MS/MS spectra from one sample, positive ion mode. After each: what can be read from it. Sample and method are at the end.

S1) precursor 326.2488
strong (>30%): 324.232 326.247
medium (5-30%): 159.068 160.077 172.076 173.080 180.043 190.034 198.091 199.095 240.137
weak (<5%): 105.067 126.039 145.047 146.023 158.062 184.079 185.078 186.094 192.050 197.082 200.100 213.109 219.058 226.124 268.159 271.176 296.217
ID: Ion C22H32NO+, likely [M+H]+ of C22H31NO; structure open. Retention 324 s.

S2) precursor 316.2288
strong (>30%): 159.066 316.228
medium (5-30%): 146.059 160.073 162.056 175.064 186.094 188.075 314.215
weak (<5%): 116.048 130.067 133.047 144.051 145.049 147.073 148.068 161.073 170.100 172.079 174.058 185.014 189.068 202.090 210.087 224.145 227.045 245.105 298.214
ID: Ion C20H30NO2+, likely [M+H]+ of C20H29NO2; structure open. Retention 316 s.

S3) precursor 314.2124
strong (>30%): 159.066 314.211 [C20H28NO2+ precursor]
medium (5-30%): 132.041 144.043 [C9H6NO+] 158.059 [C10H8NO+] 160.077 [C10H10NO+] 162.058 171.060 172.078 [C11H10NO+] 173.074 175.062 176.075 183.068 184.069 185.083 188.068 196.075 198.092 [C13H12NO+] 210.086 224.106 225.113 227.122 230.118 [C14H16NO2+] 231.077 280.012 296.198 [C20H26NO+] 297.184 [C20H25O2+] 312.203
ID: Ion C20H28NO2+, likely [M+H]+ of C20H27NO2; structure open. Estimated probability 0.73. Retention 284 s.
Structure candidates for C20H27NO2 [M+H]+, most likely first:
1-hydroxy-2-[(Z)-undec-4-enyl]quinolin-4-one, CCCCCCC=CCCCc1cc(=O)c2ccccc2n1O, p=0.21
2-((Z)-undec-4'-enyl)-4-hydroxyquinoline N-oxide, CCCCCCC=CCCCc1cc(O)c2ccccc2[n+]1[O-], p=0.05
1-methoxy-3-methyl-2-[(E)-non-2-enyl]quinolin-4-one, CCCCCCC=CCc1c(C)c(=O)c2ccccc2n1OC, p=0.03
something else, p=0.71

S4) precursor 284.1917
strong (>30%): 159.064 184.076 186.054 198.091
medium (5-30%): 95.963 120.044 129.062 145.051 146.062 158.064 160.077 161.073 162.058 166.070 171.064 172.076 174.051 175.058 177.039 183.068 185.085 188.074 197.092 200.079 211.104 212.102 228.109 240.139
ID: Likely calcium adduct ion: CaC14H30NO2+. Estimated probability 0.67. Retention 271 s.

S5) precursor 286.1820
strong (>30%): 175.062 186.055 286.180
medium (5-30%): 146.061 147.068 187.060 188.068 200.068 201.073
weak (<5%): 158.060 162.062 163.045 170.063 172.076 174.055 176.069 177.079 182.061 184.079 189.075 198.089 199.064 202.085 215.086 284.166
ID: Likely calcium adduct ion: CaC15H29NNa+. Estimated probability 0.79. Retention 305 s.

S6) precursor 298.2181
strong (>30%): 298.217 [C20H28NO+ precursor]
medium (5-30%): 159.068 172.076 [C11H10NO+]
weak (<5%): 92.057 130.080 145.050 155.047 160.072 173.078 174.072 175.063 182.095 [C13H12N+] 183.067 184.075 [C12H10NO+] 185.077 186.097 196.079 198.087 200.110 210.093 211.104 212.105 [C14H14NO+] 213.118 228.142 239.141 242.153 [C16H20NO+] 256.140 296.204
ID: [M+H]+ of C20H27NO; a weak lead is CCCCCCCCC=CCc1cc(=O)c2ccccc2[nH]1 or something close to it. Likely class: Quinolines and derivatives. Estimated probability 0.50. Retention 295 s.
Structure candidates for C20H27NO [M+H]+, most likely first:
CCCCCCCCC=CCc1cc(=O)c2ccccc2[nH]1, p=0.50
2-[(E)-dec-1-enyl]-1-methylquinolin-4-one, CCCCCCCCC=Cc1cc(=O)c2ccccc2n1C, p=0.06
2-octyl-1-prop-1-enylquinolin-4-one, CC=Cn1c(CCCCCCCC)cc(=O)c2ccccc21, p=0.04
something else, p=0.40

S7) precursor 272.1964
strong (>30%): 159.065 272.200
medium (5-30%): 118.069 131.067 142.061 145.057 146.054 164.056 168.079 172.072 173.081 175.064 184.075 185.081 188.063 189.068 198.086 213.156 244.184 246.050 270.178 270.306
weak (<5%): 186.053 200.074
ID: Likely magnesium adduct ion: MgC13H27N3Na+. A better scan would help confirm this. Estimated probability 0.68. Retention 291 s.

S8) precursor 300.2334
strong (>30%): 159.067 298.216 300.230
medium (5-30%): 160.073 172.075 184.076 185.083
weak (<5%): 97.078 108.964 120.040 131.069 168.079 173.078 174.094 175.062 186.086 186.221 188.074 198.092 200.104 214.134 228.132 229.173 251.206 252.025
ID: Composition C20H30NO+; not identified further. Retention 316 s.

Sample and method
Organism: Pseudomonas aeruginosa
Acquired on: microTOF LC
Genotype: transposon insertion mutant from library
Strain: PA14
Extract: ethyl acetate/methanol
Title: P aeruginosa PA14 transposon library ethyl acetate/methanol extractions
